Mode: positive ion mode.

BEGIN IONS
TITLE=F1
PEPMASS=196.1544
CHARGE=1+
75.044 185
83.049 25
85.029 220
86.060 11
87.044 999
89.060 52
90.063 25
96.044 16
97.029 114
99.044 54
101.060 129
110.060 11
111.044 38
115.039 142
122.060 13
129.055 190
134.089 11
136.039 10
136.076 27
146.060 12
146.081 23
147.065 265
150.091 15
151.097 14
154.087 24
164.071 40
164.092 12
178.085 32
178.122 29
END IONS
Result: C8H22NO4+; most likely C8H18O4 as [M+NH4]+. No structure assigned. Confidence 0.85. Retention 66 s.
Peak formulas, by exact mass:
m/z 75.044 C3H7O2+ (C5H15NO2 lost)
m/z 85.029 C4H5O2+ (C4H17NO2 lost)
m/z 87.044 C4H7O2+ (C4H15NO2 lost)
m/z 89.060 C4H9O2+ (C4H13NO2 lost)
m/z 99.044 C5H7O2+ (C3H15NO2 lost)
m/z 101.060 C5H9O2+ (C3H13NO2 lost)

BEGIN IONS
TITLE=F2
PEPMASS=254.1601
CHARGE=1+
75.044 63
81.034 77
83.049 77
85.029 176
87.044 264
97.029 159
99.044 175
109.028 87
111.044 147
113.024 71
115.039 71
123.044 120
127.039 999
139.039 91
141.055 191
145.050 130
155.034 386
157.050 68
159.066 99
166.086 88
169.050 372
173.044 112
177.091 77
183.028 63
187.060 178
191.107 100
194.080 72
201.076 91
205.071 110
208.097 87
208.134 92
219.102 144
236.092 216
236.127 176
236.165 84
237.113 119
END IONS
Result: C10H24NO6+; most likely C10H20O6 as [M+NH4]+. No structure assigned. This scan alone may not settle the call. Confidence 0.86. Retention 49 s.
Peak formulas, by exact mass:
m/z 75.044 C3H7O2+ (C7H17NO4 lost)
m/z 81.034 C5H5O+ (C5H19NO5 lost)
m/z 83.049 C5H7O+ (C5H17NO5 lost)
m/z 85.029 C4H5O2+ (C6H19NO4 lost)
m/z 87.044 C4H7O2+ (C6H17NO4 lost)
m/z 97.029 C5H5O2+ (C5H19NO4 lost)
m/z 99.044 C5H7O2+ (C5H17NO4 lost)
m/z 109.028 C6H5O2+ (C4H19NO4 lost)
m/z 111.044 C6H7O2+ (C4H17NO4 lost)
m/z 113.024 C5H5O3+ (C5H19NO3 lost)
m/z 115.039 C5H7O3+ (C5H17NO3 lost)
m/z 123.044 C7H7O2+ (C3H17NO4 lost)
m/z 127.039 C6H7O3+ (C4H17NO3 lost)
m/z 139.039 C7H7O3+ (C3H17NO3 lost)
m/z 141.055 C7H9O3+ (C3H15NO3 lost)
m/z 159.066 C7H11O4+ (C3H13NO2 lost)
m/z 166.086 C9H12NO2+ (CH12O4 lost)

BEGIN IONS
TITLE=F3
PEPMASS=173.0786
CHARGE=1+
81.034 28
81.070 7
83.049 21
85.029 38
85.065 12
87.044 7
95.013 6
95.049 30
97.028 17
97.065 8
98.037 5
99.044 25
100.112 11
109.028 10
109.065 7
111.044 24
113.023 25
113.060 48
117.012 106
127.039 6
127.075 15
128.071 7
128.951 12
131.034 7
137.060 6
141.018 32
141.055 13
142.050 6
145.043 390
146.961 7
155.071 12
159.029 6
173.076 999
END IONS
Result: Low-mass fragments fit 113.023 C5H5O3+, 99.044 C5H7O2+. Retention 65 s.

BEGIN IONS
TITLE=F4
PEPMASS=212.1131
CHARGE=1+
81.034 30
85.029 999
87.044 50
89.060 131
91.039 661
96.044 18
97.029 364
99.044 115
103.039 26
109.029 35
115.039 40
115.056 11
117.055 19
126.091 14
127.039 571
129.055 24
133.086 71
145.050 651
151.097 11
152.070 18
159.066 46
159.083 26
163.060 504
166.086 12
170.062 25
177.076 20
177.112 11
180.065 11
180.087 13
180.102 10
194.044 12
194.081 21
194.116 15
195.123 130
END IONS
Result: [M+NH4]+ of C7H14O6; a weak lead is Methyl beta-galactoside, COC1OC(CO)C(O)C(O)C1O or something close to it. Likely class: Organooxygen compounds. Confidence 0.51. Retention 46 s.
Structure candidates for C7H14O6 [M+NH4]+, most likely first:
0.51 Methyl beta-galactoside, COC1OC(CO)C(O)C(O)C1O
0.11 1-(5-hydroxy-4-methoxy-1,3-dioxan-2-yl)ethane-1,2-diol, COC1OC(C(O)CO)OCC1O
0.38 other
Peak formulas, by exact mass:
m/z 85.029 C4H5O2+ (C3H13NO4 lost)
m/z 87.044 C4H7O2+ (C3H11NO4 lost)
m/z 89.060 C4H9O2+ (C3H9NO4 lost)
m/z 91.039 C3H7O3+ (C4H11NO3 lost)
m/z 97.029 C5H5O2+ (C2H13NO4 lost)
m/z 99.044 C5H7O2+ (C2H11NO4 lost)
m/z 115.039 C5H7O3+ (C2H11NO3 lost)
m/z 127.039 C6H7O3+ (CH11NO3 lost)
m/z 133.086 C6H13O3+ (CH5NO3 lost)
m/z 145.050 C6H9O4+ (CH9NO2 lost)
m/z 159.066 C7H11O4+ (2 H2O + NH3 lost)
m/z 163.060 C6H11O5+ (CH7NO lost)

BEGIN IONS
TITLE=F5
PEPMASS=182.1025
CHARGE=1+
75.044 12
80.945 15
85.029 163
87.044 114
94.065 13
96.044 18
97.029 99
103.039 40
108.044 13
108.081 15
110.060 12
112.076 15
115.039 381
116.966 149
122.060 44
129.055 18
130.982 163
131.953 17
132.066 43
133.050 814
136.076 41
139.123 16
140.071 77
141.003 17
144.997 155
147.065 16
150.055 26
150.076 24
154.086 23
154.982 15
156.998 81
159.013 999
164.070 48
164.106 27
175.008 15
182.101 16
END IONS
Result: C6H16NO5+; most likely C6H12O5 as [M+NH4]+. No structure assigned. Confidence 0.98. Retention 49 s.
Peak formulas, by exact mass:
m/z 85.029 C4H5O2+ (C2H11NO3 lost)
m/z 87.044 C4H7O2+ (C2H9NO3 lost)
m/z 97.029 C5H5O2+ (CH11NO3 lost)
m/z 103.039 C4H7O3+ (C2H9NO2 lost)
m/z 115.039 C5H7O3+ (CH9NO2 lost)
m/z 133.050 C5H9O4+ (CH7NO lost)
m/z 182.101 C6H16NO5+ precursor

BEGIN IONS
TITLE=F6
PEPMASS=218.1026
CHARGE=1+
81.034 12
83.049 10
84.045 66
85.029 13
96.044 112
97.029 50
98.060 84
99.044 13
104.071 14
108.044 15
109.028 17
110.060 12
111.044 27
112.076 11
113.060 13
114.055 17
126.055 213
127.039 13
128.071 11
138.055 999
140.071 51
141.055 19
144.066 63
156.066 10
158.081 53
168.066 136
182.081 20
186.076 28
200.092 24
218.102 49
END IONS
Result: [M+H-H2O]+ of C9H17NO6; a weak lead is COC1C(CO)OC(O)C(NC(C)=O)C1O or something close to it. Likely class: Organooxygen compounds. Confidence 0.50. Retention 55 s.
Structure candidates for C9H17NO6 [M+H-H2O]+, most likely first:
0.16 COC1C(CO)OC(O)C(NC(C)=O)C1O
0.16 COC1C(O)C(CO)OC(O)C1NC(C)=O
0.09 COCC1OC(O)C(NC(C)=O)C(O)C1O
0.07 Methyl 2-acetamido-2-deoxy-glucopyranoside, COC1OC(CO)C(O)C(O)C1NC(C)=O
0.52 other
Peak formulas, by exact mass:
m/z 84.045 C4H6NO+ (C5H10O4 lost)
m/z 96.044 C5H6NO+ (C4H10O4 lost)
m/z 97.029 C5H5O2+ (C4H11NO3 lost)
m/z 98.060 C5H8NO+ (C4H8O4 lost)
m/z 126.055 C6H8NO2+ (C3H8O3 lost)
m/z 138.055 C7H8NO2+ (C2H8O3 lost)
m/z 140.071 C7H10NO2+ (C2H6O3 lost)
m/z 144.066 C6H10NO3+ (C3H6O2 lost)
m/z 158.081 C7H12NO3+ (C2H4O2 lost)
m/z 168.066 C8H10NO3+ (CH6O2 lost)
m/z 218.102 C9H16NO5+ precursor

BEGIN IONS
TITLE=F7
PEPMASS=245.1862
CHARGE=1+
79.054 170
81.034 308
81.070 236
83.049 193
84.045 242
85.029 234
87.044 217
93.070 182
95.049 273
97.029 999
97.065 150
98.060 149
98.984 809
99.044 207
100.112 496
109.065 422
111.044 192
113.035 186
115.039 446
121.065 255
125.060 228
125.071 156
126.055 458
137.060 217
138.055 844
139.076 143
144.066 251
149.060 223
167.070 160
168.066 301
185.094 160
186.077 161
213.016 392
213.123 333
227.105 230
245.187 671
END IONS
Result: C12H25N2O3+; most likely C12H24N2O3 as [M+H]+. No structure assigned. This scan alone may not settle the call. Confidence 0.91. Retention 53 s.
Structure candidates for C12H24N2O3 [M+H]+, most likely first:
0.08 6-(6-aminohexylamino)-6-oxohexanoic acid, NCCCCCCNC(=O)CCCCC(=O)O (in silico)
0.03 N-(6-aminohexanoyl)-6-aminohexanoic acid, NCCCCCC(=O)NCCCCCC(=O)O
0.89 other
Peak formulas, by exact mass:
m/z 79.054 C6H7+ (C6H18N2O3 lost)
m/z 81.034 C5H5O+ (C7H20N2O2 lost)
m/z 81.070 C6H9+ (C6H16N2O3 lost)
m/z 83.049 C5H7O+ (C7H18N2O2 lost)
m/z 84.045 C4H6NO+ (C8H19NO2 lost)
m/z 85.029 C4H5O2+ (C8H20N2O lost)
m/z 87.044 C4H7O2+ (C8H18N2O lost)
m/z 93.070 C7H9+ (C5H16N2O3 lost)
m/z 95.049 C6H7O+ (C6H18N2O2 lost)
m/z 97.029 C5H5O2+ (C7H20N2O lost)
m/z 97.065 C6H9O+ (C6H16N2O2 lost)
m/z 98.060 C5H8NO+ (C7H17NO2 lost)
m/z 99.044 C5H7O2+ (C7H18N2O lost)
m/z 100.112 C6H14N+ (C6H11NO3 lost)
m/z 109.065 C7H9O+ (C5H16N2O2 lost)
m/z 111.044 C6H7O2+ (C6H18N2O lost)
m/z 113.035 C4H5N2O2+ (C8H20O lost)
m/z 115.039 C5H7O3+ (C7H18N2 lost)
m/z 121.065 C8H9O+ (C4H16N2O2 lost)
m/z 125.060 C7H9O2+ (C5H16N2O lost)
m/z 125.071 C6H9N2O+ (C6H16O2 lost)
m/z 126.055 C6H8NO2+ (C6H17NO lost)
m/z 144.066 C6H10NO3+ (C6H15N lost)
m/z 245.187 C12H25N2O3+ precursor

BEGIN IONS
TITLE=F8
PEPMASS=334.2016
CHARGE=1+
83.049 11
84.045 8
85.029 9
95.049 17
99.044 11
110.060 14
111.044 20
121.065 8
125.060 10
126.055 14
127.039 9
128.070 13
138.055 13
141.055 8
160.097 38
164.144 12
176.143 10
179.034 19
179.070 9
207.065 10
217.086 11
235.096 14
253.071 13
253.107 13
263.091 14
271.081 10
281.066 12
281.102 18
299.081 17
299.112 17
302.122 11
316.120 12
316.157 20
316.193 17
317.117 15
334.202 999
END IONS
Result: C19H28NO4+; most likely C19H27NO4 as [M+H]+. No structure assigned. Confidence 0.75. Retention 44 s.
Peak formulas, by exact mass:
m/z 83.049 C5H7O+
m/z 84.045 C4H6NO+
m/z 85.029 C4H5O2+
m/z 95.049 C6H7O+
m/z 99.044 C5H7O2+
m/z 110.060 C6H8NO+
m/z 111.044 C6H7O2+
m/z 121.065 C8H9O+
m/z 125.060 C7H9O2+
m/z 126.055 C6H8NO2+
m/z 127.039 C6H7O3+
m/z 128.070 C6H10NO2+
m/z 138.055 C7H8NO2+ (C12H20O2 lost)
m/z 141.055 C7H9O3+ (C12H19NO lost)
m/z 160.097 C7H14NO3+ (C12H14O lost)
m/z 164.144 C11H18N+ (C8H10O4 lost)
m/z 176.143 C12H18N+ (C7H10O4 lost)
m/z 179.034 C9H7O4+ (C10H21N lost)
m/z 179.070 C10H11O3+ (C9H17NO lost)
m/z 207.065 C11H11O4+ (C8H17N lost)
m/z 217.086 C13H13O3+ (C6H15NO lost)
m/z 235.096 C13H15O4+ (C6H13N lost)
m/z 334.202 C19H28NO4+ precursor

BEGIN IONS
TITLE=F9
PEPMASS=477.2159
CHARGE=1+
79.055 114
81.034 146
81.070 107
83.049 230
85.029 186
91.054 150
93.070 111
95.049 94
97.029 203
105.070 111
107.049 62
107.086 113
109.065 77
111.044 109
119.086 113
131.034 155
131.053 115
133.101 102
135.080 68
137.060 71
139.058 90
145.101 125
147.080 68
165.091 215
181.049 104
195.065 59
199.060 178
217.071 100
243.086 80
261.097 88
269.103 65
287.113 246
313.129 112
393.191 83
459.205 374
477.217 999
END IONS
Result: Formula candidates: C22H37O9S+, score 0.26. Mass differences fit H2O to 459.205. Low-mass fragments fit 165.091 C10H13O2+, 145.101 C11H13+, 137.060 C8H9O2+, 135.080 C9H11O+, 133.101 C10H13+, 131.034 C5H7O4+, 119.086 C9H11+, 111.044 C6H7O2+, 109.065 C7H9O+, 107.086 C8H11+, 107.049 C7H7O+, 105.070 C8H9+, 97.029 C5H5O2+, 95.049 C6H7O+, 93.070 C7H9+, 91.054 C7H7+, 85.029 C4H5O2+, 83.049 C5H7O+, 81.070 C6H9+, 81.034 C5H5O+, 79.055 C6H7+. Retention 59 s.

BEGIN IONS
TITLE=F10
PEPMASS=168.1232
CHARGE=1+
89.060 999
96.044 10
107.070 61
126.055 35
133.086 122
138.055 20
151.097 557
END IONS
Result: [M+NH4]+ of C6H14O4, probably Triethylene glycol, OCCOCCOCCO. Likely class: Organooxygen compounds. Confidence 0.81. Retention 59 s.
Structure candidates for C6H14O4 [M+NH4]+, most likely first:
0.81 Triethylene glycol, OCCOCCOCCO
0.19 other
Peak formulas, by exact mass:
m/z 89.060 C4H9O2+ (C2H9NO2 lost)
m/z 107.070 C4H11O3+ (C2H7NO lost)
m/z 133.086 C6H13O3+ (H2O + NH3 lost)
m/z 151.097 C6H15O4+ (NH3 lost)

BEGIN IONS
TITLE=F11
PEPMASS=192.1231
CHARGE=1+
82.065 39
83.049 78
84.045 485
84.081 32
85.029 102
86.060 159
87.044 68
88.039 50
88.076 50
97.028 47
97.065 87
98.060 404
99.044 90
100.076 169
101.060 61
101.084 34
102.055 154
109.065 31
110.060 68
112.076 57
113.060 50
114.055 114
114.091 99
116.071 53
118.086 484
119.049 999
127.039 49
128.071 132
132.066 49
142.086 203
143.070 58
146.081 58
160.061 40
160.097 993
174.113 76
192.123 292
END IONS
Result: C8H18NO4+; most likely C8H17NO4 as [M+H]+. No structure assigned. Confidence 0.89. Retention 54 s.
Peak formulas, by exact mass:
m/z 83.049 C5H7O+ (C3H11NO3 lost)
m/z 84.045 C4H6NO+ (C4H12O3 lost)
m/z 85.029 C4H5O2+ (C4H13NO2 lost)
m/z 86.060 C4H8NO+ (C4H10O3 lost)
m/z 87.044 C4H7O2+ (C4H11NO2 lost)
m/z 88.039 C3H6NO2+ (C5H12O2 lost)
m/z 88.076 C4H10NO+ (C4H8O3 lost)
m/z 97.028 C5H5O2+ (C3H13NO2 lost)
m/z 97.065 C6H9O+ (C2H9NO3 lost)
m/z 98.060 C5H8NO+ (C3H10O3 lost)
m/z 99.044 C5H7O2+ (C3H11NO2 lost)
m/z 100.076 C5H10NO+ (C3H8O3 lost)
m/z 101.060 C5H9O2+ (C3H9NO2 lost)
m/z 102.055 C4H8NO2+ (C4H10O2 lost)
m/z 110.060 C6H8NO+ (C2H10O3 lost)
m/z 112.076 C6H10NO+ (C2H8O3 lost)
m/z 113.060 C6H9O2+ (C2H9NO2 lost)
m/z 114.055 C5H8NO2+ (C3H10O2 lost)
m/z 114.091 C6H12NO+ (C2H6O3 lost)
m/z 116.071 C5H10NO2+ (C3H8O2 lost)
m/z 118.086 C5H12NO2+ (C3H6O2 lost)
m/z 128.071 C6H10NO2+ (C2H8O2 lost)
m/z 132.066 C5H10NO3+ (C3H8O lost)
m/z 142.086 C7H12NO2+ (CH6O2 lost)
m/z 143.070 C7H11O3+ (CH7NO lost)
m/z 146.081 C6H12NO3+ (C2H6O lost)
m/z 160.097 C7H14NO3+ (CH4O lost)
m/z 174.113 C8H16NO3+ (H2O lost)
m/z 192.123 C8H18NO4+ precursor

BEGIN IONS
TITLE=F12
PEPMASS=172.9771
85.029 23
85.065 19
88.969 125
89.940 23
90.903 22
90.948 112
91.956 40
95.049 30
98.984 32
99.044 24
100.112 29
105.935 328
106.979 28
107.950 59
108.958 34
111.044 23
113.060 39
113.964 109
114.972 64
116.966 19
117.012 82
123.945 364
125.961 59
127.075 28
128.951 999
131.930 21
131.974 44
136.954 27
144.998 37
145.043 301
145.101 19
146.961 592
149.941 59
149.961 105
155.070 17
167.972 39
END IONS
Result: Reads as inorganic or metal-containing ion. Confidence 0.80. Retention 51 s.

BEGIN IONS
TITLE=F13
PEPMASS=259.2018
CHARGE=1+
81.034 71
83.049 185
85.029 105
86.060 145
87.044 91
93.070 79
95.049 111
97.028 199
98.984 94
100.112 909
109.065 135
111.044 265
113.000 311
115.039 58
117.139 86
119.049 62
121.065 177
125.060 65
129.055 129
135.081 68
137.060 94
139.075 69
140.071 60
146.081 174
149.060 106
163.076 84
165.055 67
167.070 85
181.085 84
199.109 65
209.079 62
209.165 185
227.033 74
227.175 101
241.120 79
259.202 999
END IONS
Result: C13H27N2O3+; most likely C13H26N2O3 as [M+H]+. No structure assigned. Likely class: Fatty Acyls. This scan alone may not settle the call. Confidence 0.92. Retention 53 s.
Structure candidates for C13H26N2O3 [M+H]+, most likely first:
0.41 methyl 6-(6-aminohexylamino)-6-oxohexanoate, COC(=O)CCCCC(=O)NCCCCCCN
0.16 7-(6-aminohexylamino)-7-oxoheptanoic acid, NCCCCCCNC(=O)CCCCCC(=O)O
0.43 other
Peak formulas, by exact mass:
m/z 81.034 C5H5O+ (C8H22N2O2 lost)
m/z 83.049 C5H7O+ (C8H20N2O2 lost)
m/z 85.029 C4H5O2+ (C9H22N2O lost)
m/z 86.060 C4H8NO+ (C9H19NO2 lost)
m/z 87.044 C4H7O2+ (C9H20N2O lost)
m/z 93.070 C7H9+ (C6H18N2O3 lost)
m/z 95.049 C6H7O+ (C7H20N2O2 lost)
m/z 97.028 C5H5O2+ (C8H22N2O lost)
m/z 100.112 C6H14N+ (C7H13NO3 lost)
m/z 109.065 C7H9O+ (C6H18N2O2 lost)
m/z 111.044 C6H7O2+ (C7H20N2O lost)
m/z 115.039 C5H7O3+ (C8H20N2 lost)
m/z 117.139 C6H17N2+ (C7H10O3 lost)
m/z 119.049 C8H7O+ (C5H20N2O2 lost)
m/z 121.065 C8H9O+ (C5H18N2O2 lost)
m/z 125.060 C7H9O2+ (C6H18N2O lost)
m/z 129.055 C6H9O3+ (C7H18N2 lost)
m/z 135.081 C9H11O+ (C4H16N2O2 lost)
m/z 137.060 C8H9O2+ (C5H18N2O lost)
m/z 139.075 C8H11O2+ (C5H16N2O lost)
m/z 140.071 C7H10NO2+ (C6H17NO lost)
m/z 146.081 C6H12NO3+ (C7H15N lost)
m/z 209.165 C12H21N2O+ (CH6O2 lost)
m/z 227.175 C12H23N2O2+ (CH4O lost)
m/z 259.202 C13H27N2O3+ precursor

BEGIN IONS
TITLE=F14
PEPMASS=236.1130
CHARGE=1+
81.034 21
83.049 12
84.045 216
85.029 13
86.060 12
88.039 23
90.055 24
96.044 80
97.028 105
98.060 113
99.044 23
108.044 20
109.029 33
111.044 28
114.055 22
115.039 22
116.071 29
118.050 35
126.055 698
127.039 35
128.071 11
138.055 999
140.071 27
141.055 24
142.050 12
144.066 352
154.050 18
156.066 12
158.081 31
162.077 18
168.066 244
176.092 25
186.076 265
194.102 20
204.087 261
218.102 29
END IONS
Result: Likely Methyl 2-acetamido-2-deoxy-glucopyranoside, COC1OC(CO)C(O)C(O)C1NC(C)=O or a close isomer (C9H17NO6, [M+H]+). Likely class: Organooxygen compounds. Confidence 0.78. Retention 57 s.
Peak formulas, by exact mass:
m/z 84.045 C4H6NO+ (C5H12O5 lost)
m/z 96.044 C5H6NO+ (C4H12O5 lost)
m/z 97.028 C5H5O2+ (C4H13NO4 lost)
m/z 98.060 C5H8NO+ (C4H10O5 lost)
m/z 126.055 C6H8NO2+ (C3H10O4 lost)
m/z 138.055 C7H8NO2+ (C2H10O4 lost)
m/z 144.066 C6H10NO3+ (C3H8O3 lost)
m/z 168.066 C8H10NO3+ (CH8O3 lost)
m/z 186.076 C8H12NO4+ (CH6O2 lost)
m/z 204.087 C8H14NO5+ (CH4O lost)

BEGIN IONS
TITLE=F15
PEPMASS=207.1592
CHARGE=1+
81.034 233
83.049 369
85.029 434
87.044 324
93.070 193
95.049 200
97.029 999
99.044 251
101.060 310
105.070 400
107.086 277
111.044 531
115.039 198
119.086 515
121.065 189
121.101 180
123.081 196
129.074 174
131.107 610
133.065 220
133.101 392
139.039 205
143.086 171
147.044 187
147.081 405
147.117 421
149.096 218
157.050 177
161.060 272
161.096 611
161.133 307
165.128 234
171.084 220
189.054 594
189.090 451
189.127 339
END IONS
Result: Best ion formula, uncertain: C10H23O4+. Retention 53 s.

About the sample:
Source given for the study: environmental samples
Acquired on: Q Exactive
Study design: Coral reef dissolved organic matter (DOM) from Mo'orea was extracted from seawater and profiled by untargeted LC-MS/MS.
Method: Q Exactive LC-MS/MS, PPL extract
Setting: coral reef, Mo'orea
Material: seawater DOM (PPL extract)
Project: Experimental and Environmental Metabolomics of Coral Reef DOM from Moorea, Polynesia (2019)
